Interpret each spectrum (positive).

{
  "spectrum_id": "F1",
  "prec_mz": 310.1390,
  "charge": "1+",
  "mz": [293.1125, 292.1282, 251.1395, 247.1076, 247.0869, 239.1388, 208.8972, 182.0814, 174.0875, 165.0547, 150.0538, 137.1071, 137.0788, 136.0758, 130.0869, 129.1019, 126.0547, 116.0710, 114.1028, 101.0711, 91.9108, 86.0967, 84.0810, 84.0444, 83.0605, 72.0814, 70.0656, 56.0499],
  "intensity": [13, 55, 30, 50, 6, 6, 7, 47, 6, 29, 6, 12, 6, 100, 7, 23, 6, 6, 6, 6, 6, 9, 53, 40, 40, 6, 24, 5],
  "annotation": ["C14H17N2O5+ loss of NH3", "C14H18N3O4+ loss of H2O", "C13H19N2O3+ loss of CHNO2", "C13H15N2O3+ loss of CH5NO2", "", "C12H19N2O3+ loss of C2HNO2", "", "C9H12NO3+", "C6H12N3O3+", "C9H9O3+", "", "C8H13N2+", "", "C8H10NO+", "C6H12NO2+", "C6H13N2O+", "C6H8NO2+", "C5H10NO2+", "C5H12N3+", "C4H9N2O+", "", "C5H12N+", "C5H10N+", "C4H6NO+", "C4H7N2+", "C4H10N+", "C4H8N+", "C3H6N+"]
}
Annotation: Tentatively Gln-Tyr, NC(=O)CCC(N)C(=O)NC(Cc1ccc(O)cc1)C(=O)O or a related isomer (C14H19N3O5, [M+H]+). Likely class: Carboxylic acids and derivatives. Confidence 0.55. Eluted at 0.4 min.
Candidates for C14H19N3O5 [M+H]+, with the chance of each: Gln-Tyr, NC(=O)CCC(N)C(=O)NC(Cc1ccc(O)cc1)C(=O)O, p=55% | not listed, p=45%

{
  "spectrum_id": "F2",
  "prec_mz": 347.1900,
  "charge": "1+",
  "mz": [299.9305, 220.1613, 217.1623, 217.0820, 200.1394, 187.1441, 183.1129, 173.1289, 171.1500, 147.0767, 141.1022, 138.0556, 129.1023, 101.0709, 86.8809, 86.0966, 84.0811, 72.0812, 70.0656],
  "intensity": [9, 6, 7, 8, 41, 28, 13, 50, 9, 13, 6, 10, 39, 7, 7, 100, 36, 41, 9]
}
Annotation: By mass alone: 173.1289 C8H17N2O2+, 147.0767 C5H11N2O3+, 141.1022 C7H13N2O+, 138.0556 C7H8NO2+, 129.1023 C6H13N2O+, 101.0709 C4H9N2O+, 86.0966 C5H12N+, 84.0811 C5H10N+, 72.0812 C4H10N+, 70.0656 C4H8N+. Often a marker: 86.0966 (leucine or isoleucine immonium), 84.0811 (lysine or pipecolate immonium); isomers are possible. Formula: undetermined. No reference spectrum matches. Eluted at 0.5 min.

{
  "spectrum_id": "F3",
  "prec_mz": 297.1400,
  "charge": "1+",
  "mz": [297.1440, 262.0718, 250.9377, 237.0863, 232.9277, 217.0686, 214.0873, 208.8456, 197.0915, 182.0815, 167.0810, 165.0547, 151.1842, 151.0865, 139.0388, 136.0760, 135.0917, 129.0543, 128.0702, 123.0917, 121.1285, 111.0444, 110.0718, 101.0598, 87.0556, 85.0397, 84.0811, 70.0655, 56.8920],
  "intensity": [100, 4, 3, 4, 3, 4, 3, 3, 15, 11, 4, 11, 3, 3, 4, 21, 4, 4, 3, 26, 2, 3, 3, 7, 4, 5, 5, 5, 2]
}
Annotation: By mass alone: 136.0760 C8H10NO+, 135.0917 C8H11N2+, 123.0917 C7H11N2+, 87.0556 C3H7N2O+, 85.0397 C3H5N2O+, 84.0811 C5H10N+, 70.0655 C4H8N+. Often a marker: 136.0760 (tyrosine immonium), 84.0811 (lysine or pipecolate immonium), 70.0655 (proline immonium); isomers are possible. Formula: undetermined. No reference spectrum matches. Eluted at 0.5 min.

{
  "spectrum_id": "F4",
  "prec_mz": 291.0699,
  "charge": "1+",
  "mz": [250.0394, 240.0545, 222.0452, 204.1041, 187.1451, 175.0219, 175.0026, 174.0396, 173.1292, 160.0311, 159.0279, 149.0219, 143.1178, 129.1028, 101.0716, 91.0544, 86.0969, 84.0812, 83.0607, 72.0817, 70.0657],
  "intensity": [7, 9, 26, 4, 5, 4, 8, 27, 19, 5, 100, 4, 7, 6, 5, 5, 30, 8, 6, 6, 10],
  "annotation": ["", "", "", "", "", "C5H4N4NaO2+", "", "C6H8NO5+", "", "", "C5H4N4NaO+", "", "", "", "C4H9N2O+", "C7H7+", "", "C5H10N+", "C4H7N2+", "C4H10N+", "C4H8N+"]
}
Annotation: Ion C10H12N4NaO5+, likely [M+Na]+ of C10H12N4O5; structure open. Confidence 0.70. Eluted at 0.5 min.
Candidates for C10H12N4O5 [M+Na]+, with the chance of each: Inosine, O=c1nc[nH]c2c1ncn2C1OC(CO)C(O)C1O, p=23% | not listed, p=77%

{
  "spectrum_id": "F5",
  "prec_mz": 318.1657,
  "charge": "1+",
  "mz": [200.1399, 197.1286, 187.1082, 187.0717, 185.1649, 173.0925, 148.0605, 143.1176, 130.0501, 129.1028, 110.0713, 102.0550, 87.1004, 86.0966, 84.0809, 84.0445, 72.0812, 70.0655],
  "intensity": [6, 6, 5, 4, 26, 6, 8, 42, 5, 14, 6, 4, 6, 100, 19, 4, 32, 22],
  "annotation": ["C9H18N3O2+", "C10H17N2O2+", "C8H15N2O3+", "C7H11N2O4+", "C10H21N2O+", "C7H13N2O3+", "C5H10NO4+", "C7H15N2O+", "C5H8NO3+", "C6H13N2O+", "C5H8N3+", "C4H8NO2+", "", "C5H12N+", "C5H10N+", "C4H6NO+", "C4H10N+", "C4H8N+"]
}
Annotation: Tentatively Leu-Gly-Glu, CC(C)CC(N)C(=O)NCC(=O)NC(CCC(=O)O)C(=O)O or a related isomer (C13H23N3O6, [M+H]+). Likely class: Polypeptides. Confidence 0.51. Eluted at 0.5 min.

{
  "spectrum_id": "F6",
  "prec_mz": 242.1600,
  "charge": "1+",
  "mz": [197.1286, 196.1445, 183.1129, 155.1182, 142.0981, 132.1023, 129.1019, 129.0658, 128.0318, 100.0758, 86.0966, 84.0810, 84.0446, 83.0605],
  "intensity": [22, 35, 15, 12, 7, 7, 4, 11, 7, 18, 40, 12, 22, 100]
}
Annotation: By mass alone: 155.1182 C8H15N2O+, 129.0658 C5H9N2O2+, 83.0605 C4H7N2+. Ranked ion formulas (unconfirmed): C10H20N5O2+, score 0.16. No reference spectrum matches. Eluted at 0.5 min.

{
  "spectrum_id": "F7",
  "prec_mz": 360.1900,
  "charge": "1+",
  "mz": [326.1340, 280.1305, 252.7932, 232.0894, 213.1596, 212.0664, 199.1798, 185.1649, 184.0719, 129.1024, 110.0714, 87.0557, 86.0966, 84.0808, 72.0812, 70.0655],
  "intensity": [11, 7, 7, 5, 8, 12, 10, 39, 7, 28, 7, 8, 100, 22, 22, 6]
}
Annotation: By mass alone: 129.1024 C6H13N2O+, 110.0714 C5H8N3+, 87.0557 C3H7N2O+, 86.0966 C5H12N+, 84.0808 C5H10N+, 72.0812 C4H10N+, 70.0655 C4H8N+. Often a marker: 84.0808 (lysine or pipecolate immonium); isomers are possible. Ranked ion formulas (unconfirmed): C19H26N3O4+, score 0.08. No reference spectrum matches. Eluted at 0.5 min.

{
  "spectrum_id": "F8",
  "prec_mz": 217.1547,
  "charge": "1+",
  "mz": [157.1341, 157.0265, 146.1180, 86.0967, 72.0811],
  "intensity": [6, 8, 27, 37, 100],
  "annotation": ["C8H17N2O+ loss of C2H4O2", "", "C7H16NO2+ loss of C3H5NO", "C5H12N+", "C4H10N+"]
}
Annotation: Ion C10H21N2O3+, likely [M+H]+ of C10H20N2O3; structure open. Likely class: Carboxylic acids and derivatives. Confidence 0.89. Eluted at 2.0 min.
Candidates for C10H20N2O3 [M+H]+, with the chance of each: Valylvaline, CC(C)C(N)C(=O)NC(C(=O)O)C(C)C, p=8% | 2-(2-aminopentanoylamino)-3-methylbutanoic acid, CCCC(N)C(=O)NC(C(=O)O)C(C)C, p=3% | CCOC(=O)C(NC(=O)C(C)N)C(C)C (in silico), p=3% | not listed, p=86%

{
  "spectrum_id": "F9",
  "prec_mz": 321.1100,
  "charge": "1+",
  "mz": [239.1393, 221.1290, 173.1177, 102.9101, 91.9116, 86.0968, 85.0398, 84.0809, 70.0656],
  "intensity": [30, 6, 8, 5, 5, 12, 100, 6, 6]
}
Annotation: By mass alone: 173.1177 C9H17O3+, 86.0968 C5H12N+, 85.0398 C3H5N2O+, 84.0809 C5H10N+, 70.0656 C4H8N+. Ranked ion formulas (unconfirmed): C12H21N2O6S+, score 0.09. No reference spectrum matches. Eluted at 2.3 min.

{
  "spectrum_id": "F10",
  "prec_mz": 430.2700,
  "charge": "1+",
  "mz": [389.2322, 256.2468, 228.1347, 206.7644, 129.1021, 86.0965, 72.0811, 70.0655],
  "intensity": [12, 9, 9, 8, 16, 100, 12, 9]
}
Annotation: Ranked ion formulas (unconfirmed): C24H36N3O4+, score 0.74. Top candidate: [M+H]+ of C24H35N3O4. Assuming C24H36N3O4+: fragment formulas: 228.1347 C10H18N3O3+, 129.1021 C6H13N2O+, 86.0965 C5H12N+, 72.0811 C4H10N+, 70.0655 C4H8N+. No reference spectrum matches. Eluted at 2.5 min.

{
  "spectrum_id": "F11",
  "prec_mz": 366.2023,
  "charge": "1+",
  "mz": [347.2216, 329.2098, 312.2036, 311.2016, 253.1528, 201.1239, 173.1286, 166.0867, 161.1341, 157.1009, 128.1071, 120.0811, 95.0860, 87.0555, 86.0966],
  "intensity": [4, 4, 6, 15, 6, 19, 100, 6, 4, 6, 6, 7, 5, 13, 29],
  "annotation": ["", "", "", "", "", "C9H17N2O3+", "C8H17N2O2+", "C9H12NO2+", "", "C12H13+", "C7H14NO+", "C8H10N+", "C7H11+", "C3H7N2O+", "C5H12N+"]
}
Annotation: Ion C18H28N3O5+, likely [M+H]+ of C18H27N3O5; structure open. Confidence 0.95. Eluted at 2.9 min.
Candidates for C18H27N3O5 [M+H]+, with the chance of each: Ser-Leu-Phe, CC(C)CC(NC(=O)C(N)CO)C(=O)NC(Cc1ccccc1)C(=O)O, p=11% | Leu-Ser-Phe, CC(C)CC(N)C(=O)NC(CO)C(=O)NC(Cc1ccccc1)C(=O)O, p=4% | not listed, p=85%

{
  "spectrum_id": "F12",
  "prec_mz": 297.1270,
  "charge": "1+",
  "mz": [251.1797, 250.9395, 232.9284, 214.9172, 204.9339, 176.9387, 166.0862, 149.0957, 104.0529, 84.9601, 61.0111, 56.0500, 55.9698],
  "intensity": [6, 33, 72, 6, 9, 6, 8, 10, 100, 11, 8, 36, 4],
  "annotation": ["", "", "", "", "", "", "C9H12NO2+", "C10H13O+", "C4H10NS+", "", "C2H5S+", "C3H6N+", ""]
}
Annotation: Tentatively H-Phe-Met-OH, CSCCC(NC(=O)C(N)Cc1ccccc1)C(=O)O or a related isomer (C14H20N2O3S, [M+H]+). This scan alone may not settle the call. Confidence 0.64. Eluted at 3.0 min.
Candidates for C14H20N2O3S [M+H]+, with the chance of each: H-Phe-Met-OH, CSCCC(NC(=O)C(N)Cc1ccccc1)C(=O)O, p=64% | not listed, p=36%

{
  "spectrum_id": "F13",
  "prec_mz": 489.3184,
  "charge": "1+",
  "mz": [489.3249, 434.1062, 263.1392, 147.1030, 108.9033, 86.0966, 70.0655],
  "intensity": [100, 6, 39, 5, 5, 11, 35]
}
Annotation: By mass alone: 86.0966 C5H12N+, 70.0655 C4H8N+. Often a marker: 86.0966 (leucine or isoleucine immonium), 70.0655 (proline immonium); isomers are possible. Formula: undetermined. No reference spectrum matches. Eluted at 3.2 min.

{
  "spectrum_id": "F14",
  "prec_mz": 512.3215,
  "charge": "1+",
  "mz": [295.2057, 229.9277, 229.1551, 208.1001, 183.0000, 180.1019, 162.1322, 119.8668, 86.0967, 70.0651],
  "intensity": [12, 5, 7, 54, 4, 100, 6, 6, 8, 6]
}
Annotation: By mass alone: 86.0967 C5H12N+, 70.0651 C4H8N+. Formula: undetermined. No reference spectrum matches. Eluted at 3.5 min.

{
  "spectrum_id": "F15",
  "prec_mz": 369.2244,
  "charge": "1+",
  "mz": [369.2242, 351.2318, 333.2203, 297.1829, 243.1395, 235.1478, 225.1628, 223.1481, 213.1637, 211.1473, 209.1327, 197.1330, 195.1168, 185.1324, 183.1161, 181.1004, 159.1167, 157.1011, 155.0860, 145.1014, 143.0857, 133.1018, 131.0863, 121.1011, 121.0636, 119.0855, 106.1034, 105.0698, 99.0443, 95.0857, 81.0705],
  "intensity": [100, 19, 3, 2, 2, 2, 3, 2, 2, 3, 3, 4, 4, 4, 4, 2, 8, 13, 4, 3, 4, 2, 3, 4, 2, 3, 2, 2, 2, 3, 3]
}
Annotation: By mass alone: 159.1167 C12H15+, 157.1011 C12H13+, 155.0860 C12H11+, 145.1014 C11H13+, 143.0857 C11H11+, 133.1018 C10H13+, 131.0863 C10H11+, 121.1011 C9H13+, 119.0855 C9H11+, 105.0698 C8H9+, 99.0443 C5H7O2+, 95.0857 C7H11+, 81.0705 C6H9+. Formula: undetermined. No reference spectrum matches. Eluted at 3.6 min.

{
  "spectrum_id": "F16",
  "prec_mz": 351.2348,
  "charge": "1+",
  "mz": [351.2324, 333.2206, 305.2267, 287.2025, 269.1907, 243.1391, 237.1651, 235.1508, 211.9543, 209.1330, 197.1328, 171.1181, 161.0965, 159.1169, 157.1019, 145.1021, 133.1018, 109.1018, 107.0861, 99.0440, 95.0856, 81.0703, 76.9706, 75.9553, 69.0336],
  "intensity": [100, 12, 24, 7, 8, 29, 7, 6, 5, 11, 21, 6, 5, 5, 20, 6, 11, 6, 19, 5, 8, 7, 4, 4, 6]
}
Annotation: By mass alone: 159.1169 C12H15+, 133.1018 C10H13+, 109.1018 C8H13+, 107.0861 C8H11+, 99.0440 C5H7O2+, 95.0856 C7H11+, 81.0703 C6H9+, 69.0336 C4H5O+. Formula: undetermined. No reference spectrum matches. Eluted at 3.8 min.

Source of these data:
Species: Rattus norvegicus
MS platform: Q Exactive
Preparation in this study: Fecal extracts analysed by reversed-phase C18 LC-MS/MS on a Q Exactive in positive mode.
Sample: setting: chronic disruption of rhythms; treatment: control diet; material: feces
Title: ONR Primary - Rat - fecal
Tags: ONR, Stool, metabolomics, sleep, GNPS
Accession: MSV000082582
